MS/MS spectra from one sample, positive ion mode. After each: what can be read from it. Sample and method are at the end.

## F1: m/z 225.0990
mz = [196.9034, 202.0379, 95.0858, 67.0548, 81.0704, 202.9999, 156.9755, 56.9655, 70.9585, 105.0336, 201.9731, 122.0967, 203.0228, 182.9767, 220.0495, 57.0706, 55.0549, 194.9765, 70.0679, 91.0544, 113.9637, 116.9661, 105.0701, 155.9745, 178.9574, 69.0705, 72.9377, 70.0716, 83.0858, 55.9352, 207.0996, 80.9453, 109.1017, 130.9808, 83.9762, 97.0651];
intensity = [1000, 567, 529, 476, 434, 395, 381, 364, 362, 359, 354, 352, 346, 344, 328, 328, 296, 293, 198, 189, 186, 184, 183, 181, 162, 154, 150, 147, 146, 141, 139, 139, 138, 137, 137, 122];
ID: Small ions: 122.0967 C8H12N+, 109.1017 C8H13+, 105.0701 C8H9+, 95.0858 C7H11+, 91.0544 C7H7+, 83.0858 C6H11+, 81.0704 C6H9+, 69.0705 C5H9+, 67.0548 C5H7+, 57.0706 C4H9+, 55.0549 C4H7+. Commonly read as 91.0544 (benzyl or tropylium), though other structures fit. No confident formula. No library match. Eluted at 1.1 min.

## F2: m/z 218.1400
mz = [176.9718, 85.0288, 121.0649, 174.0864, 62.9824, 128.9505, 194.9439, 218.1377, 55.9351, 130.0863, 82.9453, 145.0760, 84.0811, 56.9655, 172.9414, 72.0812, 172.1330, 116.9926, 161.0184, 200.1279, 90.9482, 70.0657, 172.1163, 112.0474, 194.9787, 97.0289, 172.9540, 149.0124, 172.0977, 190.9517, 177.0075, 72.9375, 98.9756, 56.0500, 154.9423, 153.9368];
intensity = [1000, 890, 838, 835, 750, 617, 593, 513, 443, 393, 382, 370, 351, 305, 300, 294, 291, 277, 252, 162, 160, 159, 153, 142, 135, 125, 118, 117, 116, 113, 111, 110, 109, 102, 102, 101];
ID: Ion formula C10H20NO4+; adduct and structure open. A better scan would help confirm this. Eluted at 0.6 min.

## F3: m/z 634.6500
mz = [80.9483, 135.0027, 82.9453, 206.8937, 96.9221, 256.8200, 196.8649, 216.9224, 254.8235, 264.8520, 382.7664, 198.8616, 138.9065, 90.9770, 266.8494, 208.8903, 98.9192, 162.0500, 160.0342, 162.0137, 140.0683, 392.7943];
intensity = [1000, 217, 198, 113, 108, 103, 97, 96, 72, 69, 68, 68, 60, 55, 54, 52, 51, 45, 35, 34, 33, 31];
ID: Likely inorganic or metal-containing ion. Estimated probability 0.80. Eluted at 0.3 min.

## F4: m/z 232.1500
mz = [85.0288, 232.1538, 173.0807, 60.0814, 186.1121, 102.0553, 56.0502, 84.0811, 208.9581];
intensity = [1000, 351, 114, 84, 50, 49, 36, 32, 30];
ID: Small ions: 60.0814 C3H10N+. No confident formula. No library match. Eluted at 0.9 min.

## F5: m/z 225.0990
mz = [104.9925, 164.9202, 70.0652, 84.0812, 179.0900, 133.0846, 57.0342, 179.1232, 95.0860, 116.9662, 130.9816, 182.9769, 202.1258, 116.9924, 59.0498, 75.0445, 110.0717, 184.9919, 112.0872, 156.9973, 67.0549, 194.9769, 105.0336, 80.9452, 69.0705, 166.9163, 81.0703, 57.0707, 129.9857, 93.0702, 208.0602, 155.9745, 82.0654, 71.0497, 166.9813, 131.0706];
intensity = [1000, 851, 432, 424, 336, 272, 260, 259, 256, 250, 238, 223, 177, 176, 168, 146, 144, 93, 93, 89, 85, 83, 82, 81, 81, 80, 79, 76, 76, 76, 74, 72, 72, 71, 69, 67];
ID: Likely inorganic or metal-containing ion. A better scan would help confirm this. Estimated probability 0.78. Eluted at 0.6 min.

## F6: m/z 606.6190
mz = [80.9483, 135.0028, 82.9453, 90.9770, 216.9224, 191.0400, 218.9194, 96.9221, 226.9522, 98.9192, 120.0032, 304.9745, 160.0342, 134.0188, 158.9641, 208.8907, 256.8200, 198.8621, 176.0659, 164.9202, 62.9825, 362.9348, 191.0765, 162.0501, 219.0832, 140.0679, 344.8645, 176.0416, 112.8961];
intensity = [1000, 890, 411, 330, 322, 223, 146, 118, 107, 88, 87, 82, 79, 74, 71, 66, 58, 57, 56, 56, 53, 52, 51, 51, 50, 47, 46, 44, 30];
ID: Likely inorganic or metal-containing ion. Estimated probability 0.80. Eluted at 0.3 min.

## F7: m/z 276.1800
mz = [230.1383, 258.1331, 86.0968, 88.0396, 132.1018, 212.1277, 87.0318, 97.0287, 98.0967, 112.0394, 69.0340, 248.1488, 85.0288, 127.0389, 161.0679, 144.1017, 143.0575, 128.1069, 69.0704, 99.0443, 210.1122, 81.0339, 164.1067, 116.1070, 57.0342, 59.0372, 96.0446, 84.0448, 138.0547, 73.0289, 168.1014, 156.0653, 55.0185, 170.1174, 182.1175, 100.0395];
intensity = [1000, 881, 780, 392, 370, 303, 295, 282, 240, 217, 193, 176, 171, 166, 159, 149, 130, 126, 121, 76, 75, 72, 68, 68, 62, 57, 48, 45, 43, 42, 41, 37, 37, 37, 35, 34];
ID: Likely inorganic or metal-containing ion. A better scan would help confirm this. Estimated probability 0.78. Eluted at 0.5 min.

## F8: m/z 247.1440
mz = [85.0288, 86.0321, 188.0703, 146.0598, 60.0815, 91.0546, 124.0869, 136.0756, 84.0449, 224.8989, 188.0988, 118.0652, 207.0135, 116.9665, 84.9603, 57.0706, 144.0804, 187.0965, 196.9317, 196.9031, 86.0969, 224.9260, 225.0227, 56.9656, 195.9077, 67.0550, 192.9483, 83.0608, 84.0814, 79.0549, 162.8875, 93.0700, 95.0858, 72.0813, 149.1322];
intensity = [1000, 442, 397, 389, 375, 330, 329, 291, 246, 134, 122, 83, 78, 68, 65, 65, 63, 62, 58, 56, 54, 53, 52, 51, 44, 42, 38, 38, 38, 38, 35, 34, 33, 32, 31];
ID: Likely Hypaphorine, C[N+](C)(C)C(Cc1c[nH]c2ccccc12)C(=O)O (C14H19N2O2, [M]+). Estimated probability 0.79. Eluted at 2.2 min.
Assigned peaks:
  m/z 188.0703 C11H10NO2+ from *C(Cc1c[nH]c2ccccc12)C(=O)O
  m/z 146.0598 C9H8NO+
  m/z 144.0804 C10H10N+
  m/z 136.0756 C8H10NO+
  m/z 118.0652 C8H8N+ from *c1c[nH]c2ccccc12
  m/z 91.0546 C7H7+
  m/z 86.0969 C5H12N+
  m/z 85.0288 C4H5O2+
  m/z 84.0449 C4H6NO+
  m/z 67.0550 C5H7+
  m/z 60.0815 C3H10N+ protonated trimethylamine
  m/z 57.0706 C4H9+
Possible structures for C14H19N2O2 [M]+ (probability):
  0.79 Hypaphorine, C[N+](C)(C)C(Cc1c[nH]c2ccccc12)C(=O)O
  0.21 something else

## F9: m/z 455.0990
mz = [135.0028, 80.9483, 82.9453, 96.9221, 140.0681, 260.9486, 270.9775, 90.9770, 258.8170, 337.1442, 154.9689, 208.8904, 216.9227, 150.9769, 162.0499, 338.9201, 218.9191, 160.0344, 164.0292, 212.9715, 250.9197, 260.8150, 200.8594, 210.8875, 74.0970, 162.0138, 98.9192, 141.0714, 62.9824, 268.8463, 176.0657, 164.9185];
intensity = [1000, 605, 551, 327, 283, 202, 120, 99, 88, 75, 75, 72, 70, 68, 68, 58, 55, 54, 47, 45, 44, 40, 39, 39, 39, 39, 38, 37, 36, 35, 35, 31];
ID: Likely inorganic or metal-containing ion. Estimated probability 0.80. Eluted at 0.3 min.

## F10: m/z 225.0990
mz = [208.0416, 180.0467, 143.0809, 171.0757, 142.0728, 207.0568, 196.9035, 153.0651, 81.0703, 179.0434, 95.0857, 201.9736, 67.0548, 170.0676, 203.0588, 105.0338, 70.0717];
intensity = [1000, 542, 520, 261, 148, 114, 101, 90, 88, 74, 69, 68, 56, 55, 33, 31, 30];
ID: Small ions: 95.0857 C7H11+, 81.0703 C6H9+, 67.0548 C5H7+. No confident formula. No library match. Eluted at 2.6 min.

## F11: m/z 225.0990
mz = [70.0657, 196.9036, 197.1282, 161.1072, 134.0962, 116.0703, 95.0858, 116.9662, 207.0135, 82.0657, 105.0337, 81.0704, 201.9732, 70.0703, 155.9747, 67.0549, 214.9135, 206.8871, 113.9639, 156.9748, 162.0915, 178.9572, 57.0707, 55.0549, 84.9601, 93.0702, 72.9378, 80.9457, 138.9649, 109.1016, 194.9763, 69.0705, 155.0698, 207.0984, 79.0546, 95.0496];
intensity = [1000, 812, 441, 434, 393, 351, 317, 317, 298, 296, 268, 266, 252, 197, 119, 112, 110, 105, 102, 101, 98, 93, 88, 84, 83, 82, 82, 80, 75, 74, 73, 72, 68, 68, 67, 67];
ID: Small ions: 116.0703 C5H10NO2+, 109.1016 C8H13+, 95.0858 C7H11+, 93.0702 C7H9+, 82.0657 C5H8N+, 81.0704 C6H9+, 79.0546 C6H7+, 70.0657 C4H8N+, 69.0705 C5H9+, 67.0549 C5H7+, 57.0707 C4H9+, 55.0549 C4H7+. Commonly read as 70.0657 (proline immonium), though other structures fit. No confident formula. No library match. Eluted at 2.0 min.

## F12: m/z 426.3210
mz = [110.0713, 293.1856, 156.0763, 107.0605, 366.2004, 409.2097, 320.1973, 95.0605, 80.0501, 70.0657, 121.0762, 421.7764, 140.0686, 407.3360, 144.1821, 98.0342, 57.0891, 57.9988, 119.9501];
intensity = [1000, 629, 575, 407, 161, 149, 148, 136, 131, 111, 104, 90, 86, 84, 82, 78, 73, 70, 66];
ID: Ion formula probably C24H44NO5+. Eluted at 2.4 min.

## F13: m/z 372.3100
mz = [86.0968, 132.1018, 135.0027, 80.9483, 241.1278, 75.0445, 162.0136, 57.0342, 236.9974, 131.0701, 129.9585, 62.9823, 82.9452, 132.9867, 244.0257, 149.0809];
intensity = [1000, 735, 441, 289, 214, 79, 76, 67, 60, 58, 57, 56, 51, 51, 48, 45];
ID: Ion formula probably C21H42NO4+. Class: Carboxylic acids and derivatives. Estimated probability 0.80. Eluted at 0.5 min.
Assigned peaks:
  m/z 149.0809 C6H13O4+
  m/z 132.1018 C6H14NO2+
  m/z 131.0701 C6H11O3+
  m/z 86.0968 C5H12N+
  m/z 75.0445 C3H7O2+
  m/z 57.0342 C3H5O+

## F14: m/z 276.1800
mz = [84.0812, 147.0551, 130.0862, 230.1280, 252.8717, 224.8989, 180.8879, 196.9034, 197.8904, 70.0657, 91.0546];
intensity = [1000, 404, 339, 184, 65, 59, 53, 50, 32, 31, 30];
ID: Likely inorganic or metal-containing ion. A better scan would help confirm this. Estimated probability 0.78. Eluted at 2.4 min.

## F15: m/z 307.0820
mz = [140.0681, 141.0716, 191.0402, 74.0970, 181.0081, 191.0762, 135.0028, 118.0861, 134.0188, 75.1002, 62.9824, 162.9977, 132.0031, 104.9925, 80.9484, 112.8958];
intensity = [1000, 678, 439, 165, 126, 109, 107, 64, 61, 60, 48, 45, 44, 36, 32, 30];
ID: Small ions: 118.0861 C5H12NO2+, 74.0970 C4H12N+. No confident formula. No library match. Eluted at 0.3 min.

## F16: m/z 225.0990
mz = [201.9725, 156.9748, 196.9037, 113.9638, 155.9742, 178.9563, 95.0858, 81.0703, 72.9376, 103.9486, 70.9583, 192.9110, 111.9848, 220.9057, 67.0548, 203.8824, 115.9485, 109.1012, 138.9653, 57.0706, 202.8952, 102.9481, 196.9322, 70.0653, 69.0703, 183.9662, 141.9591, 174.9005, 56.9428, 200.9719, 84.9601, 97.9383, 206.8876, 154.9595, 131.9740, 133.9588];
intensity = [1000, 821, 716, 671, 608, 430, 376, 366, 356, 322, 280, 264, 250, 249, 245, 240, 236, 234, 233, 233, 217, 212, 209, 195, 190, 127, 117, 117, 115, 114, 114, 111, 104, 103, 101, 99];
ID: Likely inorganic or metal-containing ion. Estimated probability 0.80. Eluted at 0.1 min.

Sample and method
Sample origin: Papio
MS platform: Q Exactive
Preparation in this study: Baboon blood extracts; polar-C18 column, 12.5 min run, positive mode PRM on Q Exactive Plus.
Material: blood
Method: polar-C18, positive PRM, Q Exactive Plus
Dataset: Massive UTEP BB Pos PRM 04192019
Repository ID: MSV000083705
